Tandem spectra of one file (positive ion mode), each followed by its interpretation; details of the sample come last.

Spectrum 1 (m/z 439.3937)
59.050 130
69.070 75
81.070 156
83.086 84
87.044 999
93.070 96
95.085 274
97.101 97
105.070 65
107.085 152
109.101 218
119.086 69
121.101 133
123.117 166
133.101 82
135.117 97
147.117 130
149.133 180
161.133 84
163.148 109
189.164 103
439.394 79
Small ions: 163.148 C12H19+, 161.133 C12H17+, 149.133 C11H17+, 147.117 C11H15+, 135.117 C10H15+, 133.101 C10H13+, 123.117 C9H15+, 119.086 C9H11+, 109.101 C8H13+, 107.085 C8H11+, 105.070 C8H9+, 97.101 C7H13+, 95.085 C7H11+, 93.070 C7H9+, 87.044 C4H7O2+, 83.086 C6H11+, 81.070 C6H9+, 69.070 C5H9+, 59.050 C3H7O+. Elutes at 401 s.

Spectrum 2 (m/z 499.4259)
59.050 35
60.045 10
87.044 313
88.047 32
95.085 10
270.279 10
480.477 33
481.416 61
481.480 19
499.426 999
Ion formula probably C32H55N2O2+. A better scan would help confirm this. Elutes at 403 s.
Structure candidates for C32H54N2O2 [M+H]+, most likely first: N-behenoyl-5-hydroxytryptamide, CCCCCCCCCCCCCCCCCCCCCC(=O)NCCc1c[nH]c2ccc(O)cc12, p=27%; other, p=73%
Peak assignments: 499.426 C32H55N2O2+ precursor; 481.416 C32H53N2O+ (H2O lost); 87.044 C4H7O2+; 59.050 C3H7O+

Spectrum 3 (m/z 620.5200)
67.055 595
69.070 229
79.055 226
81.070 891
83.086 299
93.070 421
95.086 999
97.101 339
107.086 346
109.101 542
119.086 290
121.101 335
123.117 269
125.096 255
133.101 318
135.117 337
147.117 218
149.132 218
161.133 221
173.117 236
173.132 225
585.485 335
Ion formula probably C38H70NO5+. Elutes at 403 s.
Peak assignments: 585.485 C38H65O4+ (H2O + NH3 lost); 173.132 C13H17+; 173.117 C9H17O3+; 161.133 C12H17+; 149.132 C11H17+; 147.117 C11H15+; 135.117 C10H15+; 133.101 C10H13+; 125.096 C8H13O+; 123.117 C9H15+; 119.086 C9H11+; 109.101 C8H13+; 107.086 C8H11+; 97.101 C7H13+; 95.086 C7H11+; 93.070 C7H9+; 83.086 C6H11+; 81.070 C6H9+; 79.055 C6H7+; 69.070 C5H9+; 67.055 C5H7+

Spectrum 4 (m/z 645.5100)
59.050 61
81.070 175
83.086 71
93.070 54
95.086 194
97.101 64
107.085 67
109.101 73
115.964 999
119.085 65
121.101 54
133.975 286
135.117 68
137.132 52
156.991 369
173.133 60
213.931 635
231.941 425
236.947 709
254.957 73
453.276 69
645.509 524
Small ions: 173.133 C13H17+, 135.117 C10H15+, 119.085 C9H11+, 109.101 C8H13+, 107.085 C8H11+, 97.101 C7H13+, 95.086 C7H11+, 93.070 C7H9+, 83.086 C6H11+, 81.070 C6H9+, 59.050 C3H7O+. Elutes at 403 s.

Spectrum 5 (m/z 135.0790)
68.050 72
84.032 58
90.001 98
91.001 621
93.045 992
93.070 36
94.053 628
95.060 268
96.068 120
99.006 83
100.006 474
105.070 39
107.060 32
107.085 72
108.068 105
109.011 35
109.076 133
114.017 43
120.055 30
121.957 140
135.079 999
Mass differences fit HCN to 108.068. Small ions: 107.085 C8H11+, 95.060 C5H7N2+, 68.050 C4H6N+. Elutes at 404 s.

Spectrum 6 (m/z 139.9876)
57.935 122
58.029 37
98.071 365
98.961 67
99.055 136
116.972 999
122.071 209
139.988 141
Likely inorganic or metal-containing ion. A better scan would help confirm this. Elutes at 405 s.

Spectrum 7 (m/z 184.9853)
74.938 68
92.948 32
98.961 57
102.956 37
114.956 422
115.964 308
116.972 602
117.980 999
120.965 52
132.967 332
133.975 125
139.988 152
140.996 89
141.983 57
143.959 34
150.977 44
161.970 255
Likely inorganic or metal-containing ion. Elutes at 405 s.

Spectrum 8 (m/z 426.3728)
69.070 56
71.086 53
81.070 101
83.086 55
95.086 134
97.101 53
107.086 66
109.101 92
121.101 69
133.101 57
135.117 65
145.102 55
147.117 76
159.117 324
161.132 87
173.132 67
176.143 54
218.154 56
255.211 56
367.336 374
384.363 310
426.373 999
Ion formula probably C29H48NO+. Elutes at 405 s.
Structure candidates, most likely first: CC(=O)NC1CCC2(C)C(=CC=C3C2CCC2(C)C3CCC2C(C)CCCC(C)C)C1 as [M+H]+, p=7%; CC(=O)NC1CC2C3CCC(C(C)CCCC(C)C)C3(C)CCC2C2(C)CCC(O)CC12O as [M+H-2H2O]+, p=4%; other, p=89%
Peak assignments: 426.373 C29H48NO+ precursor; 384.363 C27H46N+ (C2H2O lost); 367.336 C27H43+ (C2H5NO lost); 255.211 C19H27+; 218.154 C14H20NO+; 176.143 C12H18N+; 173.132 C13H17+; 161.132 C12H17+; 159.117 C12H15+; 147.117 C11H15+; 145.102 C11H13+; 135.117 C10H15+; 133.101 C10H13+; 109.101 C8H13+; 107.086 C8H11+; 97.101 C7H13+; 95.086 C7H11+; 83.086 C6H11+; 81.070 C6H9+; 71.086 C5H11+; 69.070 C5H9+

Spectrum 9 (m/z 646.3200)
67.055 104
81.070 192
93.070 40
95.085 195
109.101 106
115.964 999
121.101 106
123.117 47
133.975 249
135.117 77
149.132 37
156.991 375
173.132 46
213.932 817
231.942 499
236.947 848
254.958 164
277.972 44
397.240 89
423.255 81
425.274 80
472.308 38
Small ions: 135.117 C10H15+, 109.101 C8H13+, 95.085 C7H11+, 81.070 C6H9+, 67.055 C5H7+. Elutes at 406 s.

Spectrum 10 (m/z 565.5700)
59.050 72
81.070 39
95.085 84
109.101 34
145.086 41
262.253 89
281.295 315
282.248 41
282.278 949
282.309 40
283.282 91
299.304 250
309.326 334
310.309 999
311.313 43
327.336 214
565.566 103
Likely N-[2-(hexadecanoylamino)ethyl]octadecanamide, CCCCCCCCCCCCCCCCCC(=O)NCCNC(=O)CCCCCCCCCCCCCCC or a close isomer (C36H72N2O2, [M+H]+). Elutes at 407 s.
Structure candidates for C36H72N2O2 [M+H]+, most likely first: N-[2-(hexadecanoylamino)ethyl]octadecanamide, CCCCCCCCCCCCCCCCCC(=O)NCCNC(=O)CCCCCCCCCCCCCCC, p=72%; other, p=28%
Peak assignments: 565.566 C36H73N2O2+ precursor; 327.336 C20H43N2O+; 310.309 C20H40NO+; 309.326 C20H41N2+; 299.304 C18H39N2O+; 282.278 C18H36NO+; 281.295 C18H37N2+; 262.253 C18H32N+; 95.085 C7H11+; 59.050 C3H7O+

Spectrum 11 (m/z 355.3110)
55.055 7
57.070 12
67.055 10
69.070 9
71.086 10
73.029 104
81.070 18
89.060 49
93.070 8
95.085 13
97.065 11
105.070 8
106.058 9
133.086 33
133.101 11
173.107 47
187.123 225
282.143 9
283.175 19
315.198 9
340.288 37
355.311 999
Ion formula probably C24H39N2+. Elutes at 408 s.
Peak assignments: 355.311 C24H39N2+ precursor; 340.288 C23H36N2+•; 187.123 C12H15N2+; 173.107 C11H13N2+; 133.101 C10H13+; 95.085 C7H11+; 81.070 C6H9+; 71.086 C5H11+; 67.055 C5H7+; 57.070 C4H9+

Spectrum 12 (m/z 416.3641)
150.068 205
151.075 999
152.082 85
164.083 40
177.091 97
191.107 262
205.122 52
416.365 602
Formula candidates: C26H46N3O+ 0.23. Elutes at 408 s.

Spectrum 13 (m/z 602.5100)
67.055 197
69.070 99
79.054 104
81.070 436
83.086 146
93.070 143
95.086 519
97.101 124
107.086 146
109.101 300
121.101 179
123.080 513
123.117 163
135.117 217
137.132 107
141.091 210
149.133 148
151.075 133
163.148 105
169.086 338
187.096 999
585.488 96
C38H68NO4+; most likely C38H64O4 as [M+NH4]+. No structure assigned. Elutes at 408 s.
Peak assignments: 585.488 C38H65O4+ (NH3 lost); 187.096 C9H15O4+; 169.086 C9H13O3+; 163.148 C12H19+; 151.075 C9H11O2+; 149.133 C11H17+; 141.091 C8H13O2+; 137.132 C10H17+; 135.117 C10H15+; 123.117 C9H15+; 123.080 C8H11O+; 109.101 C8H13+; 107.086 C8H11+; 97.101 C7H13+; 95.086 C7H11+; 93.070 C7H9+; 83.086 C6H11+; 81.070 C6H9+; 79.054 C6H7+; 69.070 C5H9+; 67.055 C5H7+

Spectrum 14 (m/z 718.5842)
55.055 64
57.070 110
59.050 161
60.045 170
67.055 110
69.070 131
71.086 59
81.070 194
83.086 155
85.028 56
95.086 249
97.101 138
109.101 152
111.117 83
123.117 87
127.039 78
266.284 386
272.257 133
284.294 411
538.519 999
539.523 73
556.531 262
Tentatively the lipid HexCer 34:0;O3 (C40H79NO9, [M+H]+). Elutes at 408 s.
Peak assignments: 556.531 C34H70NO4+; 538.519 C34H68NO3+; 284.294 C18H38NO+; 272.257 C16H34NO2+; 266.284 C18H36N+; 127.039 C6H7O3+; 123.117 C9H15+; 111.117 C8H15+; 109.101 C8H13+; 97.101 C7H13+; 95.086 C7H11+; 85.028 C4H5O2+; 83.086 C6H11+; 81.070 C6H9+; 71.086 C5H11+; 69.070 C5H9+; 67.055 C5H7+; 60.045 C2H6NO+; 59.050 C3H7O+; 57.070 C4H9+; 55.055 C4H7+

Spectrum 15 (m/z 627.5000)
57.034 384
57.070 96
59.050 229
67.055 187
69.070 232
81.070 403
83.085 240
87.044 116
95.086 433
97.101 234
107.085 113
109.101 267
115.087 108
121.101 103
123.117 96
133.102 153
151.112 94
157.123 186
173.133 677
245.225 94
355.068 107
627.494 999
Small ions: 173.133 C13H17+, 151.112 C10H15O+, 133.102 C10H13+, 123.117 C9H15+, 115.087 C5H11N2O+, 109.101 C8H13+, 107.085 C8H11+, 97.101 C7H13+, 95.086 C7H11+, 87.044 C4H7O2+, 83.085 C6H11+, 81.070 C6H9+, 69.070 C5H9+, 67.055 C5H7+, 59.050 C3H7O+, 57.070 C4H9+, 57.034 C3H5O+. Formula candidates: C40H67O5+ 0.32. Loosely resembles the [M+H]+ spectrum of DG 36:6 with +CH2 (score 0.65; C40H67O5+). Elutes at 409 s.

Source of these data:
Source: Homo sapiens
Instrument: Q Exactive
Study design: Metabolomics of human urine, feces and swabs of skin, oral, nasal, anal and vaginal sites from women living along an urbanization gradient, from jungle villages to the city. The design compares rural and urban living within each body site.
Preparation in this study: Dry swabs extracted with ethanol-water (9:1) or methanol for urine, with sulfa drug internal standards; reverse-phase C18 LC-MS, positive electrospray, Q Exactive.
Sample metadata: material: feces; clinical group: healthy; extract: ethanol-water (9:1); method: C18 positive ESI, Q Exactive
Study: Amerindians UrbanizationGradient
